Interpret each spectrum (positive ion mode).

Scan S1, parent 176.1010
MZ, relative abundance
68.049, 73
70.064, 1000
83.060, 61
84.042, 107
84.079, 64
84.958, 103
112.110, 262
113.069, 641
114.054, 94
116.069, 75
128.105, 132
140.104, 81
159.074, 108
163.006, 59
[M+H]+ of C6H13N3O3, probably Citrulline, NC(=O)NCCCC(N)C(=O)O. A better scan would help confirm this. (p = 0.85). tR 0.3 min.
Annotated peaks: m/z 68.049 C4H6N+ | m/z 70.064 C4H8N+ | m/z 83.060 C4H7N2+ (C2H7NO3 lost) | m/z 84.042 C4H6NO+ (C2H8N2O2 lost) | m/z 84.079 C5H10N+ (CH4N2O3 lost) | m/z 113.069 C5H9N2O+ (CH5NO2 lost) | m/z 114.054 C5H8NO2+ (CH6N2O lost) | m/z 116.069 C5H10NO2+ (*CCCC(N)C(=O)O) | m/z 159.074 C6H11N2O3+ (NH3 lost)
Candidates for C6H13N3O3 [M+H]+, with the chance of each: Citrulline, NC(=O)NCCCC(N)C(=O)O 0.85 | something else 0.15

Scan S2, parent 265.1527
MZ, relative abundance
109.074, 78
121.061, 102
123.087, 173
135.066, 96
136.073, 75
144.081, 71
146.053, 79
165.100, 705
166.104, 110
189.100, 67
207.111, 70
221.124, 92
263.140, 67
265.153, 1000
Tentative composition C14H21N2O3+. A better scan would help confirm this. (p = 0.56). tR 0.6 min.
Annotated peaks: m/z 109.074 C6H9N2+ | m/z 136.073 C8H10NO+ | m/z 144.081 C10H10N+ | m/z 165.100 C9H13N2O+ | m/z 189.100 C11H13N2O+ (C3H8O2 lost) | m/z 207.111 C11H15N2O2+ (C3H6O lost) | m/z 265.153 precursor
Candidates for C14H20N2O3 [M+H]+, with the chance of each: 2-(5-aminopentanoylamino)-3-phenylpropanoic acid, NCCCCC(=O)NC(Cc1ccccc1)C(=O)O 0.13 | 2-(4-aminopentanoylamino)-3-phenylpropanoic acid, CC(N)CCC(=O)NC(Cc1ccccc1)C(=O)O 0.06 | something else 0.81

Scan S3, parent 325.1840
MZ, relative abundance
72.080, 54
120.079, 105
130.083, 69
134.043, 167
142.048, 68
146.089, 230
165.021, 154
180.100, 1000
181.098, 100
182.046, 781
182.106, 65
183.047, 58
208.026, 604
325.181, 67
Fragments with one fitting formula: 146.089 C5H12N3O2+, 72.080 C4H10N+. tR 2.7 min.

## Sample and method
Organism or sample type: Homo sapiens
Mass spectrometer: maXis
Preparation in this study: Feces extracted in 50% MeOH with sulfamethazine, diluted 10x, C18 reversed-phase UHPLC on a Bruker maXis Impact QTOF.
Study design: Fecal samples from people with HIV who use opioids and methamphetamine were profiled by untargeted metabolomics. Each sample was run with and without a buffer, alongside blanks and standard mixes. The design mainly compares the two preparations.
Method: C18 RP-UHPLC, Bruker maXis Impact
Clinical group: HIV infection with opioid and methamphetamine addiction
Extract: 50% methanol
Material: feces
Treatment: no buffer
Project: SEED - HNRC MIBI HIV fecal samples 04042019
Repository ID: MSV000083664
